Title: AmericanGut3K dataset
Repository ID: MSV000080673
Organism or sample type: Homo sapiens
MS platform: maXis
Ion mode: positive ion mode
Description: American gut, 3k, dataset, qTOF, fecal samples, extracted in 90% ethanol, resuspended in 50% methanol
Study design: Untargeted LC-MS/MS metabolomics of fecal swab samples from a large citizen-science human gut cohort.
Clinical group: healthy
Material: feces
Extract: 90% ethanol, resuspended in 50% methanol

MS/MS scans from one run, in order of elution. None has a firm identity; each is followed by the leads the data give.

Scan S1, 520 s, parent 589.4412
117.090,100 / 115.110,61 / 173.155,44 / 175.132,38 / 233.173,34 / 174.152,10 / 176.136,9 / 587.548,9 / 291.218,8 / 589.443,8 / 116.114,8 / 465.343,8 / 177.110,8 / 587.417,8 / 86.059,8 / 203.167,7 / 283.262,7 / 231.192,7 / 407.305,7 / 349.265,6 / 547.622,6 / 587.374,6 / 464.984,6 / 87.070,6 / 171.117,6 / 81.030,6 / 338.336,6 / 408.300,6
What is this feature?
By mass alone: 171.117 C13H15+, 86.059 C4H8NO+. No confident formula. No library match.

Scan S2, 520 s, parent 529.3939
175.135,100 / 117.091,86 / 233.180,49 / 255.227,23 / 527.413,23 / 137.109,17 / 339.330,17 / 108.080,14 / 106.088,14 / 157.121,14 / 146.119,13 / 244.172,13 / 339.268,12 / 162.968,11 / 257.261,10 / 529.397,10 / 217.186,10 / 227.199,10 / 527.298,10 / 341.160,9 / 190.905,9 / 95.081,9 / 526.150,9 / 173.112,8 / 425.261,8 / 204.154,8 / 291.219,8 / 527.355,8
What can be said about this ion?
By mass alone: 117.091 C6H13O2+. No confident formula. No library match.

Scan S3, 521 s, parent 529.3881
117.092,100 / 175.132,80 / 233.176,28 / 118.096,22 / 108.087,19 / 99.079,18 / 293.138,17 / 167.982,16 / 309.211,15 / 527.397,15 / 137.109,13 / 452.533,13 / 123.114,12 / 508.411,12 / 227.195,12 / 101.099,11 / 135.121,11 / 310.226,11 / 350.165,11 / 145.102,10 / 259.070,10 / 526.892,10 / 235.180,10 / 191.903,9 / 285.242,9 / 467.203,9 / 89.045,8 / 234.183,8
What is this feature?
Best ion formula, uncertain: C33H53O5+.
Peaks:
m/z 310.226 C22H30O+•
m/z 293.138 C16H21O5+
m/z 285.242 C17H33O3+
m/z 233.176 C12H25O4+
m/z 175.132 C9H19O3+
m/z 117.092 C6H13O2+

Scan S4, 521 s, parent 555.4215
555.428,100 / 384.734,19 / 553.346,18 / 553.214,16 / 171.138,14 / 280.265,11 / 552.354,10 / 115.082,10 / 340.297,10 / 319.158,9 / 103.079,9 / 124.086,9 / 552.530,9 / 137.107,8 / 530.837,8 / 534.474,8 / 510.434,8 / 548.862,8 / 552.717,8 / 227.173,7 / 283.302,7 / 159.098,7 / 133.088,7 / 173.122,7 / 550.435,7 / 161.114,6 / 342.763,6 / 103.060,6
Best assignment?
By mass alone: 171.138 C10H19O2+, 137.107 C8H13N2+, 124.086 C6H10N3+. No confident formula. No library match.

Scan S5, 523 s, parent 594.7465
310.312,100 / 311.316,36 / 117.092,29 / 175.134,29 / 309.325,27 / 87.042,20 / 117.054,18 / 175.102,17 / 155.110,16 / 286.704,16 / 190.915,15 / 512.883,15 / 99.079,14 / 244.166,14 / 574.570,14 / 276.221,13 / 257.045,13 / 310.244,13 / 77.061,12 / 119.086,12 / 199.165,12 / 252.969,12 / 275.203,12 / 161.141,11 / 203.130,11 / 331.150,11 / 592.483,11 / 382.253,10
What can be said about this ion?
By mass alone: 119.086 C9H11+, 117.054 C5H9O3+. No confident formula. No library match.

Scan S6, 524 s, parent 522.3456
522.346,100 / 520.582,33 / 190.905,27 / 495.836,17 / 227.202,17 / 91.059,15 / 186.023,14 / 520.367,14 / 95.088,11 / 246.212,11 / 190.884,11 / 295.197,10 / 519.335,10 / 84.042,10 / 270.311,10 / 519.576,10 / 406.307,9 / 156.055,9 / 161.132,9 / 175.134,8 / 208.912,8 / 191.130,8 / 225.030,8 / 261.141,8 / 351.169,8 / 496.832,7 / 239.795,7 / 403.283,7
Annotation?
By mass alone: 161.132 C12H17+, 156.055 C9H6N3+. No confident formula. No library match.

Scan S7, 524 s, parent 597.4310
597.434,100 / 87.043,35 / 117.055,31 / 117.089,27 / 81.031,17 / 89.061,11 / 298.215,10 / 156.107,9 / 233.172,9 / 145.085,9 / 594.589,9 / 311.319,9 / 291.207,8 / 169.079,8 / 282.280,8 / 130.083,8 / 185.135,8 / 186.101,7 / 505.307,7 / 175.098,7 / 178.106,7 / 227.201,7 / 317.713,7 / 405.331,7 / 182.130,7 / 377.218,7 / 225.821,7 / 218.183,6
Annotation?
Best ion formula, uncertain: C32H62NaO8+. This ion alone may not settle the call.

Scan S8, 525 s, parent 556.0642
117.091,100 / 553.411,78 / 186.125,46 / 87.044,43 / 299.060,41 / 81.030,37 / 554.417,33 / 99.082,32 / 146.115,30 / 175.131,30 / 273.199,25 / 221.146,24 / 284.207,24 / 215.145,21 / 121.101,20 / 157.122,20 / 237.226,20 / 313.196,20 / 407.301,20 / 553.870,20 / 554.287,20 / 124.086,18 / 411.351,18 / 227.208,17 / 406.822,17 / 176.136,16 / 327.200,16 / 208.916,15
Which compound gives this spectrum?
By mass alone: 157.122 C9H17O2+, 124.086 C6H10N3+, 121.101 C9H13+, 87.044 C4H7O2+. No confident formula. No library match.

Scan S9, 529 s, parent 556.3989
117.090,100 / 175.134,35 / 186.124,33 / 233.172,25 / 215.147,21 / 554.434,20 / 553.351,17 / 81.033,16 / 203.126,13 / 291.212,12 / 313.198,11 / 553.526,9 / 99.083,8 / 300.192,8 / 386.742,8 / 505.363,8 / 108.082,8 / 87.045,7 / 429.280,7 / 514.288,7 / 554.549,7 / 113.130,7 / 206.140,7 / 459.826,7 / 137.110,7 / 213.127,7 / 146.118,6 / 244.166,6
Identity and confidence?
Best ion formula, uncertain: C34H54NO5+. This scan alone may not settle the call.
Peaks:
m/z 213.127 C15H17O+
m/z 175.134 C12H17N+•
m/z 117.090 C6H13O2+
m/z 87.045 C4H7O2+
m/z 81.033 C5H5O+

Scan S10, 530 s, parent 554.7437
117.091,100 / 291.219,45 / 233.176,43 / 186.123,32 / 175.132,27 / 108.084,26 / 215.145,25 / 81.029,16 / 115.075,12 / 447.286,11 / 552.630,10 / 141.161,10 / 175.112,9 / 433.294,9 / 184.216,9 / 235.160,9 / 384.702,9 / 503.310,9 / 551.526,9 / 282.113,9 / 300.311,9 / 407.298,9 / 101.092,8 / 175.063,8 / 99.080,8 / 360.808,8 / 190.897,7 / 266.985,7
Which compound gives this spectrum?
By mass alone: 117.091 C6H13O2+, 99.080 C6H11O+. No confident formula. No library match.

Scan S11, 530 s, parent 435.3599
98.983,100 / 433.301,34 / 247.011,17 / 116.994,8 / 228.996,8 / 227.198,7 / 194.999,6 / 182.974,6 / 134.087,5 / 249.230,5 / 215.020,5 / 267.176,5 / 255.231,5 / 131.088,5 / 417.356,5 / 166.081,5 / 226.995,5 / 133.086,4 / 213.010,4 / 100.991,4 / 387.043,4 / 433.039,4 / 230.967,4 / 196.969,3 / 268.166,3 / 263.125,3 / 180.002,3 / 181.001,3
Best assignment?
Tentatively Tris(2-ethylhexyl)phosphate, CCCCC(CC)COP(=O)(OCC(CC)CCCC)OCC(CC)CCCC (C24H51O4P, [M+H]+). Likely class: Organic phosphoric acids and derivatives.
Ranked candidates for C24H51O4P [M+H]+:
Tris(2-ethylhexyl)phosphate, CCCCC(CC)COP(=O)(OCC(CC)CCCC)OCC(CC)CCCC (0.62)
dodecyl dihexyl phosphate, CCCCCCCCCCCCOP(=O)(OCCCCCC)OCCCCCC (0.08)
trioctyl phosphate, CCCCCCCCOP(=O)(OCCCCCCCC)OCCCCCCCC (0.06)
didodecyl hydrogen phosphate, CCCCCCCCCCCCOP(=O)(O)OCCCCCCCCCCCC (0.03)
other (0.21)
Peaks:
m/z 98.983 H4O4P+

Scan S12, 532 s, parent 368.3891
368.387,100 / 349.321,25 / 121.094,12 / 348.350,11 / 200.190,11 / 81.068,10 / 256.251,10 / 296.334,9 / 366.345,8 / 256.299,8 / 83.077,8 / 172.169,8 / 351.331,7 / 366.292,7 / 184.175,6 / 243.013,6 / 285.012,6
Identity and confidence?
Composition C24H50NO+; not identified further. This scan alone may not settle the call.

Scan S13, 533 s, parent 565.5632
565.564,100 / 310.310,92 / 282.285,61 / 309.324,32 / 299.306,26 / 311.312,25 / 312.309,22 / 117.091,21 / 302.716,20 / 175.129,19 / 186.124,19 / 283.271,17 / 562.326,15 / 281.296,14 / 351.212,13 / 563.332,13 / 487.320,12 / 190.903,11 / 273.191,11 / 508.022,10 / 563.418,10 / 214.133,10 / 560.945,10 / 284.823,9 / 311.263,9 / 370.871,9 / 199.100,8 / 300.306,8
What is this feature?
Best ion formula, uncertain: C36H73N2O2+. This scan alone may not settle the call.

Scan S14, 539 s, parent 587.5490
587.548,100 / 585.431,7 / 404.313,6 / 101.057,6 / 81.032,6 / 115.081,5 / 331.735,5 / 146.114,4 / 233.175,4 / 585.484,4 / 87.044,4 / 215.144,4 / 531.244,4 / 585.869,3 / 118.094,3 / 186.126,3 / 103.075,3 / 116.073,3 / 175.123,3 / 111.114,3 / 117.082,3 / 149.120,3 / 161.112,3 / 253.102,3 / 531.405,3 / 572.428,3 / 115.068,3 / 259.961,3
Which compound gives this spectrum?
Best ion formula, uncertain: C36H72N2NaO2+. This ion alone may not settle the call.

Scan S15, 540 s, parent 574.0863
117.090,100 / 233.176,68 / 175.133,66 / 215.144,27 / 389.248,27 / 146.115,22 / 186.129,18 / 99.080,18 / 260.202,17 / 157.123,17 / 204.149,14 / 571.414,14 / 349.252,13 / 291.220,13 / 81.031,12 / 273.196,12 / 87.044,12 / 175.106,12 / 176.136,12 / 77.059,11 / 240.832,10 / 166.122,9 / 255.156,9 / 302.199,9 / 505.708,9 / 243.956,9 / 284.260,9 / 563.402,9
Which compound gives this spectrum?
By mass alone: 87.044 C4H7O2+, 77.059 C3H9O2+. No confident formula. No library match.

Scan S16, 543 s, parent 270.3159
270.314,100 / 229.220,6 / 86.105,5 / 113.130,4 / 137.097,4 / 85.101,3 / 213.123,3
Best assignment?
Composition C18H40N+; not identified further.

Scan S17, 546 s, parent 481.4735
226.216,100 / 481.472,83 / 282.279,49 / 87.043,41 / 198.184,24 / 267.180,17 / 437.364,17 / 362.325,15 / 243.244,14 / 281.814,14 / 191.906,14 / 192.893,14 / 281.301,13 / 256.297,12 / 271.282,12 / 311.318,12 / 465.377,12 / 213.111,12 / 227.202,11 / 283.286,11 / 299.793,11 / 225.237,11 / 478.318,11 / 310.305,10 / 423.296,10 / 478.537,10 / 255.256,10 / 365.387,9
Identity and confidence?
Composition C30H61N2O2+; not identified further. This scan alone may not settle the call.

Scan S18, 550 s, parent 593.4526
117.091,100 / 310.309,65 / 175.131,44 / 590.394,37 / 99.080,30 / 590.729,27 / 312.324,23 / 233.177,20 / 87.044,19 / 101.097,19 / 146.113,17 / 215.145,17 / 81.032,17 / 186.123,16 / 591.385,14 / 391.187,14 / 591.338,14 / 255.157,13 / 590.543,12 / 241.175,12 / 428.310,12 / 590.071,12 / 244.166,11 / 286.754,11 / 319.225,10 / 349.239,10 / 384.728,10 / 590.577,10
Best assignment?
Composition C34H66KO5+; not identified further. This ion alone may not settle the call.

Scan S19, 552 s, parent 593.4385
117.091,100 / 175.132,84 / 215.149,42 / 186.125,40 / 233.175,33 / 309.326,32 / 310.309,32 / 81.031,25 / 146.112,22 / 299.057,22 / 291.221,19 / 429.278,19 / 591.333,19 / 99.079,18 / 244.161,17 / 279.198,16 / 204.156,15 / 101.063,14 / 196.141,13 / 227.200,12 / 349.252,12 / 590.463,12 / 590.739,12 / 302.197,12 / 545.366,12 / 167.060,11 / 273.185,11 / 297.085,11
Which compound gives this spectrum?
A weak lead: HexCer 24:1;O3, C30H57NO9, [M+NH4]+. This scan alone may not settle the call.
Peaks:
m/z 429.278 C18H41N2O9+
m/z 310.309 C20H40NO+
m/z 309.326 C20H41N2+
m/z 302.197 C15H28NO5+
m/z 279.198 C20H25N+•
m/z 273.185 C18H25O2+
m/z 233.175 C12H25O4+
m/z 227.200 C14H27O2+
m/z 175.132 C9H19O3+
m/z 167.060 C11H7N2+
m/z 117.091 C6H13O2+
